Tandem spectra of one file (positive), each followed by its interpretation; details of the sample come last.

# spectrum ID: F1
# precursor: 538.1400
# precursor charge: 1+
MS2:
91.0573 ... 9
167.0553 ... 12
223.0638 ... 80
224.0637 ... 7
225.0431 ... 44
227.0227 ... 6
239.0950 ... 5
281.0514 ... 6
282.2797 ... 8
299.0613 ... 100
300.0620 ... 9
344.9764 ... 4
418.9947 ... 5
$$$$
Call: Reads as siloxane background ion. Estimated probability 0.95. tR 9.1 min.

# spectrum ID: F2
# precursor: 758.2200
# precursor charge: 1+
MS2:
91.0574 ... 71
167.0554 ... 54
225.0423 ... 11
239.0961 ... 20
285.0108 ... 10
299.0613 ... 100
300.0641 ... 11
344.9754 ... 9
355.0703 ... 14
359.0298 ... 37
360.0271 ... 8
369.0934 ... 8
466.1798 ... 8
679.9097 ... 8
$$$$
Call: Reads as siloxane background ion. Estimated probability 0.95. tR 9.2 min.

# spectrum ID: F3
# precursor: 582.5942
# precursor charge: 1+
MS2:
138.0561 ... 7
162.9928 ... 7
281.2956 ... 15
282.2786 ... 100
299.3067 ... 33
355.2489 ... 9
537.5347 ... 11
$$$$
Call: Tentatively N-[2-(hexadecanoylamino)ethyl]octadecanamide, CCCCCCCCCCCCCCCCCC(=O)NCCNC(=O)CCCCCCCCCCCCCCC or a related isomer (C36H72N2O2, [M+NH4]+). Estimated probability 0.64. tR 11.3 min.
Peak formulas, by exact mass: 281.2956 = C18H37N2+; 282.2786 = C18H36NO+; 299.3067 = C18H39N2O+; 537.5347 = C34H69N2O2+
Chance of each structure for C36H72N2O2 [M+NH4]+: N-[2-(hexadecanoylamino)ethyl]octadecanamide, CCCCCCCCCCCCCCCCCC(=O)NCCNC(=O)CCCCCCCCCCCCCCC (0.64); other (0.36)

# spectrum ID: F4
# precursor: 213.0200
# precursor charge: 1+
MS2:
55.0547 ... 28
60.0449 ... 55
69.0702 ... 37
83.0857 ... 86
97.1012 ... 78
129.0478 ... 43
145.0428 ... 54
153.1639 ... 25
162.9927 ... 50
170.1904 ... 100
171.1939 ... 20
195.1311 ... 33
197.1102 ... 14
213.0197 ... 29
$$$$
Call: Unassigned. tR 11.8 min.

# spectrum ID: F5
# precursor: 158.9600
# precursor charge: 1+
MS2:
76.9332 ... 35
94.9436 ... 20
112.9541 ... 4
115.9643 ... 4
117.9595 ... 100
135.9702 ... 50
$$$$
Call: Reads as inorganic or metal-containing ion. Estimated probability 0.80. tR 11.9 min.

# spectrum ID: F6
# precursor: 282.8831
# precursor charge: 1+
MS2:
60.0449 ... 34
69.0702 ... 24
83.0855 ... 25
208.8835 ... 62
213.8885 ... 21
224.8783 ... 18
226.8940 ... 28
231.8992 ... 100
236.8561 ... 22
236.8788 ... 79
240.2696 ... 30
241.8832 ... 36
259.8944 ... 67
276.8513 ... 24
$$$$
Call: Reads as inorganic or metal-containing ion. Estimated probability 0.80. tR 11.9 min.

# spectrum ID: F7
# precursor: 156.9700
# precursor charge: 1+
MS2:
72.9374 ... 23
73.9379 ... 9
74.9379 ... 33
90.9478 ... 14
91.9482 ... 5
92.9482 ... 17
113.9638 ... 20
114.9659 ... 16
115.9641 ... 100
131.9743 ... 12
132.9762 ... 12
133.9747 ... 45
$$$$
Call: Reads as inorganic or metal-containing ion. Estimated probability 0.80. tR 11.9 min.

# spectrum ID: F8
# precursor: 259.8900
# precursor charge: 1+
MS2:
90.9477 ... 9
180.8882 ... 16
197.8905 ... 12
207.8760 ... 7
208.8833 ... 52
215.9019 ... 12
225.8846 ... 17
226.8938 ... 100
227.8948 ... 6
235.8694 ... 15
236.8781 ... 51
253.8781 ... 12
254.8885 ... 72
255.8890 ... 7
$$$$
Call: Reads as inorganic or metal-containing ion. Estimated probability 0.80. tR 11.9 min.

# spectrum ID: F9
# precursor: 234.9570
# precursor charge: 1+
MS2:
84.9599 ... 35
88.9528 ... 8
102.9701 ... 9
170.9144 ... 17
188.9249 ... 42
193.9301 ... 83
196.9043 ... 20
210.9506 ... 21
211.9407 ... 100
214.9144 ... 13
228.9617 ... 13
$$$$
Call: Reads as inorganic or metal-containing ion. Estimated probability 0.80. tR 12.0 min.

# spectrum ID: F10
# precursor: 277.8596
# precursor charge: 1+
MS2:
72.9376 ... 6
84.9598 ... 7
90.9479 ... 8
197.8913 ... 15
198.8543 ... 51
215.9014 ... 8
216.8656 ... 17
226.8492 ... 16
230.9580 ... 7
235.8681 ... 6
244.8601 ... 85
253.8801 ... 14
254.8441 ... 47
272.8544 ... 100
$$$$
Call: Reads as inorganic or metal-containing ion. Estimated probability 0.80. tR 12.0 min.

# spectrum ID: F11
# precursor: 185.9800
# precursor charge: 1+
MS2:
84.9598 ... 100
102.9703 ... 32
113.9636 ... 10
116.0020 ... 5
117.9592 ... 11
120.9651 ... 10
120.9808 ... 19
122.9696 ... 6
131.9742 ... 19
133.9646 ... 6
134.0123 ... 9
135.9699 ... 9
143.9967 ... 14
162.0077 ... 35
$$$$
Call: Reads as inorganic or metal-containing ion. Estimated probability 0.80. tR 12.0 min.

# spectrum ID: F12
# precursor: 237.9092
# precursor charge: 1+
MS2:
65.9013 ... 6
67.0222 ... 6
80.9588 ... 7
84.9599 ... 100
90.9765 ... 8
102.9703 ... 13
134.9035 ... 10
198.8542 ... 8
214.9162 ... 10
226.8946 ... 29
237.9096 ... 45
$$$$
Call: Reads as inorganic or metal-containing ion. Estimated probability 0.80. tR 12.1 min.

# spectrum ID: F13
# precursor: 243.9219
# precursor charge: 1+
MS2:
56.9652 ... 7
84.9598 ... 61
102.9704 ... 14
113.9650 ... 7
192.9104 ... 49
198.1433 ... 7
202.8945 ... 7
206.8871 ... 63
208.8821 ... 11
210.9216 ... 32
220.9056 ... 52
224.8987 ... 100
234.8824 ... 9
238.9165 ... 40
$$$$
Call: Reads as inorganic or metal-containing ion. Estimated probability 0.80. tR 12.1 min.

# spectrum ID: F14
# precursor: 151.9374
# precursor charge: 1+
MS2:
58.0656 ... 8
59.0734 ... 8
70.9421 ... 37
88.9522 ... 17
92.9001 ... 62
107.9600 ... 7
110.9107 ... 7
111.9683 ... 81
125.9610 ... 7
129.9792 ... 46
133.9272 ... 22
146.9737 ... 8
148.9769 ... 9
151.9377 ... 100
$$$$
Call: Reads as inorganic or metal-containing ion. Estimated probability 0.80. tR 12.5 min.

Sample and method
Instrument: Q Exactive
Material: cholic acid conjugated with Phe
Method: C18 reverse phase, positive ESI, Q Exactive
Run type: standard
Dataset: ONR Primary Bile acids
MassIVE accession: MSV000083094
